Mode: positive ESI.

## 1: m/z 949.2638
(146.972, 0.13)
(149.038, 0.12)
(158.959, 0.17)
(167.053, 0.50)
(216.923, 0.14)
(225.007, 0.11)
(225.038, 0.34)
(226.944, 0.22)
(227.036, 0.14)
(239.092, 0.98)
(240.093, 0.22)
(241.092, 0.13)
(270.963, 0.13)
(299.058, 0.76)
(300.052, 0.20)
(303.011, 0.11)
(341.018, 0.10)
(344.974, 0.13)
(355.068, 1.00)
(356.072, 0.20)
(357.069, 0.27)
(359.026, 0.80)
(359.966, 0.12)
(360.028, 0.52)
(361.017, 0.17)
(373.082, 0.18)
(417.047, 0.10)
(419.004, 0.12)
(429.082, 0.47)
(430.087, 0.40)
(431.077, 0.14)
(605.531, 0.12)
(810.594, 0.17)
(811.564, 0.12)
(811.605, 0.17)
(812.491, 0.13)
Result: Likely siloxane background ion. (p = 0.95). Elutes at 11.0 min.

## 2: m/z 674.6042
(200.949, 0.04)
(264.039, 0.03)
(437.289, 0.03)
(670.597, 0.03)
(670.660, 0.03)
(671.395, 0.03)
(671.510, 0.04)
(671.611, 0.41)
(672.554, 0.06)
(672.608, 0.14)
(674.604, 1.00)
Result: Likely inorganic or metal-containing ion. (p = 0.80). Elutes at 11.4 min.

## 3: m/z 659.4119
(95.084, 0.02)
(141.014, 0.02)
(162.994, 0.08)
(163.095, 0.07) <C7H15O4+>
(164.001, 0.03)
(165.123, 0.03)
(175.138, 0.02)
(181.004, 0.07)
(199.018, 0.49)
(200.018, 0.04)
(217.027, 0.25)
(219.037, 0.02)
(229.160, 0.03)
(240.059, 0.02)
(267.091, 0.04)
(267.119, 0.12)
(268.126, 0.02)
(323.179, 0.18)
(324.190, 0.04)
(350.222, 0.03)
(351.082, 0.02)
(351.214, 0.16)
(352.229, 0.04)
(362.292, 0.02)
(401.342, 0.02)
(471.239, 0.04)
(483.377, 1.00) <C30H52NaO3+>
(483.490, 0.02)
(484.308, 0.03)
(484.380, 0.36)
(485.344, 0.03)
(485.385, 0.13)
(525.393, 0.04)
(527.293, 0.03)
(641.401, 0.03)
(659.409, 0.27) <C36H60NaO9+ (precursor)>
Result: Tentative composition C36H60NaO9+. (p = 0.69). Elutes at 7.4 min.

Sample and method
Source given for the study: animalia
Instrument: maXis
Preparation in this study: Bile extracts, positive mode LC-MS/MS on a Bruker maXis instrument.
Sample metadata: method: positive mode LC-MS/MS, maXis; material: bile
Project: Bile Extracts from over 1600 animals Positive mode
